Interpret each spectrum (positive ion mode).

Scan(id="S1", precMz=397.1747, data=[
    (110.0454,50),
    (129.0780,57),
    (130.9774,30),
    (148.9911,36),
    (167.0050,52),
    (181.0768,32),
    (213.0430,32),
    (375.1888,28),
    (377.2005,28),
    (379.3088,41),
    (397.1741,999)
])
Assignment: Ion formula probably C20H26N2NaO5+. This scan alone may not settle the call. It comes off at 4.6 min.

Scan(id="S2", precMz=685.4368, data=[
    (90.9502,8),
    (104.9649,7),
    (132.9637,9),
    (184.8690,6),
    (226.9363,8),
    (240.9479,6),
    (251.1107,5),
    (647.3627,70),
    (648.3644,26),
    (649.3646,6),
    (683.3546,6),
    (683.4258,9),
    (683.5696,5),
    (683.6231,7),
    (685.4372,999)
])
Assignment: Ion formula probably C42H63NaO4P+. Another ion of the same compound would help confirm this. It comes off at 7.7 min.

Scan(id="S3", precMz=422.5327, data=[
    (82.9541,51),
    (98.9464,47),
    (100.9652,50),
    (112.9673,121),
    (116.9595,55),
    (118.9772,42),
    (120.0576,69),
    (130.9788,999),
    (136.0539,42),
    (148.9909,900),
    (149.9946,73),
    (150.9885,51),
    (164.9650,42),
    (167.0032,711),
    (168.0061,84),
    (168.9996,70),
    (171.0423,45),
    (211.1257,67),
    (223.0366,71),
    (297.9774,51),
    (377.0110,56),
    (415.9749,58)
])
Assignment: Reads as inorganic or metal-containing ion. It comes off at 4.9 min.

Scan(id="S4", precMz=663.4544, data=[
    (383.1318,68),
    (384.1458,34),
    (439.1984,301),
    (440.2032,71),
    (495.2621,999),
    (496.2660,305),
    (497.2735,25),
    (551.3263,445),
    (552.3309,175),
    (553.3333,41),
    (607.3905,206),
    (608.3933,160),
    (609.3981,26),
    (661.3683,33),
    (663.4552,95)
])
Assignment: Ion formula C42H64O4P+; adduct and structure open. This scan alone may not settle the call. It comes off at 8.4 min.

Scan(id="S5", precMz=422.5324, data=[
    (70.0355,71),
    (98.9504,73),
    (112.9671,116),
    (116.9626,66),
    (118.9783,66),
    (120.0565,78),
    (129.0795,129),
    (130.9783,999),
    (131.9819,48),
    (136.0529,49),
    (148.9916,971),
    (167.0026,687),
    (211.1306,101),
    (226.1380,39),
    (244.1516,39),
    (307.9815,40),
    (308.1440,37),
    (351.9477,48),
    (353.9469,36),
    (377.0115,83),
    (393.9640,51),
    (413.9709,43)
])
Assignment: Reads as inorganic or metal-containing ion. It comes off at 4.0 min.

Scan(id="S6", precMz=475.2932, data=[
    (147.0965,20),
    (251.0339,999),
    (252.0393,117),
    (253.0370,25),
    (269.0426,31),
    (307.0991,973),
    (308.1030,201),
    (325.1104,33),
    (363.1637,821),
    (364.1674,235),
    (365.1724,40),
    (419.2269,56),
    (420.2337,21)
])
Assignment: Ion formula probably C26H35N8O+. Another ion of the same compound would help confirm this. Much of the strong signal is not assigned to this ion. It comes off at 5.7 min.

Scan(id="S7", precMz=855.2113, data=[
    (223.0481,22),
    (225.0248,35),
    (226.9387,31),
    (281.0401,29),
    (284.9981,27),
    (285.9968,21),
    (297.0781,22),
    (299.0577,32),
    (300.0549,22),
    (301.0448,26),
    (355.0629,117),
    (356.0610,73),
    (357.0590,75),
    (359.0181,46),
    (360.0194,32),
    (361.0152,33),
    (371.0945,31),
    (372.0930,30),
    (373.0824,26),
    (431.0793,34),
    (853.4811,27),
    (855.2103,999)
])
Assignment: Ion formula probably C42H40NaO18+. This scan alone may not settle the call. It comes off at 7.6 min.
Peak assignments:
- 855.2103 = precursor
- 431.0793 = C15H20NaO13+
- 373.0824 = C24H14NaO3+
- 371.0945 = C14H20NaO10+
- 357.0590 = C16H14NaO8+
- 355.0629 = C13H16NaO10+
- 299.0577 = C7H16NaO11+
- 225.0248 = C6H9O9+

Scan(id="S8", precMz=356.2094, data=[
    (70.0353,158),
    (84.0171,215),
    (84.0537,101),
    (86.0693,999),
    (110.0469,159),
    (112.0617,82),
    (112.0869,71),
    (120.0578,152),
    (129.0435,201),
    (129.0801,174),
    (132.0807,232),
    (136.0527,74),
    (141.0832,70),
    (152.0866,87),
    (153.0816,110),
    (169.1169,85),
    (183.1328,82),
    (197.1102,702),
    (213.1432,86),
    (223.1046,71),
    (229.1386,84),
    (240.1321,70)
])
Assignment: Small ions: 132.0807 C9H10N+, 112.0869 C5H10N3+. It comes off at 3.1 min.

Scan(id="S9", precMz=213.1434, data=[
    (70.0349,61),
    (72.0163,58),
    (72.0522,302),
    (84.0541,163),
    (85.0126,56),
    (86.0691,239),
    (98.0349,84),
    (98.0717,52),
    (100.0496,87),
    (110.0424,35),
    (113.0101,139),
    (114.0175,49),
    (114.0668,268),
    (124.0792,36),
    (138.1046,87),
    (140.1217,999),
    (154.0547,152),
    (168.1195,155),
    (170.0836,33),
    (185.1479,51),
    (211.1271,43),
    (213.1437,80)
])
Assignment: Unassigned. It comes off at 3.0 min.

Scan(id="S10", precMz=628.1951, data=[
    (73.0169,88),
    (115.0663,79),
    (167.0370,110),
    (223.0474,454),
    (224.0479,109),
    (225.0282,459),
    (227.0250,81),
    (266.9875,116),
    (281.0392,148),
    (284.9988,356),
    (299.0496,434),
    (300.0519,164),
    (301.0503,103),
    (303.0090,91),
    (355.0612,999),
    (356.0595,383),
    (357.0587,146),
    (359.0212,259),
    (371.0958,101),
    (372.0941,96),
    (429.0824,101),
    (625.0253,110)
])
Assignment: Unknown. It comes off at 6.6 min.

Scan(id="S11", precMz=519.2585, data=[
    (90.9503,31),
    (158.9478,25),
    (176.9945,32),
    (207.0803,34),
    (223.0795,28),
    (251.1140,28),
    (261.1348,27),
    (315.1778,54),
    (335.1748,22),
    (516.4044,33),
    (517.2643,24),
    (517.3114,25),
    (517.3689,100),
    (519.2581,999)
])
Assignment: Ion formula probably C27H34F3N4O3+. This scan alone may not settle the call. It comes off at 8.8 min.

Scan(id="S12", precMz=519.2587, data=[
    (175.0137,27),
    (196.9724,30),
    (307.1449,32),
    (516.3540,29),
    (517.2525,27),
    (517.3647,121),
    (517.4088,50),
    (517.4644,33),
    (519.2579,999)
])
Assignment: Ion formula probably C27H34F3N4O3+. This scan alone may not settle the call. It comes off at 7.6 min.

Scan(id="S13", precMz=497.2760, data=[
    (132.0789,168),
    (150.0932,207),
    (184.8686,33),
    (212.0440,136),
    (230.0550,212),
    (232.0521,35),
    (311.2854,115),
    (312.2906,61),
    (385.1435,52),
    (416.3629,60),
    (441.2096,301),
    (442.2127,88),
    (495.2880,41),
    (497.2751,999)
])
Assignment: Ion formula probably C27H37N4O5+. This scan alone may not settle the call. It comes off at 5.7 min.

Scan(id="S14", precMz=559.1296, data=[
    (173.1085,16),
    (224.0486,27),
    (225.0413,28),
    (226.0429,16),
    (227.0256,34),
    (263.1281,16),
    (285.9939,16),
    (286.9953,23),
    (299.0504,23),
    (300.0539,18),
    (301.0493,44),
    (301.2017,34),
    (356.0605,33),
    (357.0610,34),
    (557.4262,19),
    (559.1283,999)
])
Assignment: Ion formula probably C26H25ClN6NaO3S+. This scan alone may not settle the call. It comes off at 6.2 min.
Peak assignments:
- 559.1283 = precursor
- 173.1085 = C10H18Cl+
Possible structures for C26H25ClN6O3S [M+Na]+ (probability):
- N#CCCN(C1CCCC1)S(=O)(=O)c1ccc(Nc2ncc3c(n2)-c2ccc(Cl)cc2NC(=O)C3)cc1: 0.08
- [C-]#[N+]CCN(C1CCCC1)S(=O)(=O)c1ccc(Nc2ncc3c(n2)-c2ccc(Cl)cc2NC(=O)C3)cc1: 0.03
- something else: 0.89

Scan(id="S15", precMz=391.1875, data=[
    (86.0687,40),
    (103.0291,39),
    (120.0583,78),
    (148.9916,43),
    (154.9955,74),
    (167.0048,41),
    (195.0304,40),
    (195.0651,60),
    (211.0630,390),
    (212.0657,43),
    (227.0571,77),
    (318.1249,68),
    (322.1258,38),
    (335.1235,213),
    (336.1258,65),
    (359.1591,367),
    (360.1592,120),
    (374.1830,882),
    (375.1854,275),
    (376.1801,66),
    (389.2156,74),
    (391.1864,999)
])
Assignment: Formula candidates: C20H27N2O6+ (49% of fragment height). Neutral losses: C4H8 to 335.1235. It comes off at 4.5 min.

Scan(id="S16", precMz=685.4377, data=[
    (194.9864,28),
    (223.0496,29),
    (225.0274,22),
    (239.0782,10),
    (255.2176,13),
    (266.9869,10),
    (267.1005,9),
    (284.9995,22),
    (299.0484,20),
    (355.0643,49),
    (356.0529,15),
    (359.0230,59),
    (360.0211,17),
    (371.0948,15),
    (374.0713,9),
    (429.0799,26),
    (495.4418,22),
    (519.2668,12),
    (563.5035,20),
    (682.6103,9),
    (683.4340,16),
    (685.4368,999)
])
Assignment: Ion formula C42H63NaO4P+; adduct and structure open. Another ion of the same compound would help confirm this. It comes off at 6.9 min.

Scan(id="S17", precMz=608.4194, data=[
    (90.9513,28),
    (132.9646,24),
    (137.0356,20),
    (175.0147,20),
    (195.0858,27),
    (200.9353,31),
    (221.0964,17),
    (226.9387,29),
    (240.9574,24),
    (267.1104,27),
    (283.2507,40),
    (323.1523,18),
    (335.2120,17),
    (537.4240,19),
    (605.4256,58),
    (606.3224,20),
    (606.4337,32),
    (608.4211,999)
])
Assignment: Ion formula probably C31H64NO6P2+. This scan alone may not settle the call. It comes off at 7.9 min.

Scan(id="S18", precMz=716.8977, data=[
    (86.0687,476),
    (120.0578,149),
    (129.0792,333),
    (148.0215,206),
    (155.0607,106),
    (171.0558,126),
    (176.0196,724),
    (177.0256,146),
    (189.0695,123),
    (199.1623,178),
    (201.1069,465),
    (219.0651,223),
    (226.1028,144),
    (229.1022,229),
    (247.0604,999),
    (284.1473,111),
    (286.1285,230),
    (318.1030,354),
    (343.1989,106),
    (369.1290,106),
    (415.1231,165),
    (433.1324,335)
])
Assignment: Small ions: 155.0607 C10H7N2+. It comes off at 4.6 min.

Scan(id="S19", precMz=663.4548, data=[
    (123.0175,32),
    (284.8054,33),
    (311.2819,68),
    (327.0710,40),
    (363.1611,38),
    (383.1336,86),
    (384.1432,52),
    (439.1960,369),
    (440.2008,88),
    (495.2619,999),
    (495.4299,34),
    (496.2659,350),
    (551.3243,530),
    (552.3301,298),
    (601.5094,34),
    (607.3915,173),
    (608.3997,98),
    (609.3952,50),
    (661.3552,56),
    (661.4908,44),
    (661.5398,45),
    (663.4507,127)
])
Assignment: Ion formula C42H64O4P+; adduct and structure open. This scan alone may not settle the call. It comes off at 7.0 min.

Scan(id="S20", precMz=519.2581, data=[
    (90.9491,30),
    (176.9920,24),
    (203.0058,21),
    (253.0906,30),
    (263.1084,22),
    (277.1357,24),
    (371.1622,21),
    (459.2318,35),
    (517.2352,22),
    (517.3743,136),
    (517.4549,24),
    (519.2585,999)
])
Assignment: Ion formula probably C27H34F3N4O3+. This scan alone may not settle the call. It comes off at 8.2 min.

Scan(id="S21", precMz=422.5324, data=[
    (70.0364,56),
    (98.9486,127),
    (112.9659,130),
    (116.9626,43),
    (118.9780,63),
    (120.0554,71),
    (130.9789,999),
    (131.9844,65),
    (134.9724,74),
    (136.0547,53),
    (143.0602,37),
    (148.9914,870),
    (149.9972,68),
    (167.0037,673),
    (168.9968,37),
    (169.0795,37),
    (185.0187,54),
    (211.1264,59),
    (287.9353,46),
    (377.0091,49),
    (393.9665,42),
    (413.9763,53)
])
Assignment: Reads as inorganic or metal-containing ion. It comes off at 4.3 min.

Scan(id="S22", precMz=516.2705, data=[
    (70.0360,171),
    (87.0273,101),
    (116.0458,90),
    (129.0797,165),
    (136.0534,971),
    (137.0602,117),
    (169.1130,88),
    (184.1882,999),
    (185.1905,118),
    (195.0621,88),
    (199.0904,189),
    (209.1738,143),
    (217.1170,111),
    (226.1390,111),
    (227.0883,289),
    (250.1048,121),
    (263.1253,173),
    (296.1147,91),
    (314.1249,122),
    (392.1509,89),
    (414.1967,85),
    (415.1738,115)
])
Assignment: Small ions: 137.0602 C8H9O2+. It comes off at 4.1 min.

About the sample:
Study organism: Skin microbe isolates
Mass spectrometer: impact HD
Sample: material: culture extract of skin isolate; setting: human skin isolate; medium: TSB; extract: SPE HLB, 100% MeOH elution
Data set: Human Skin Microbiome Isolates
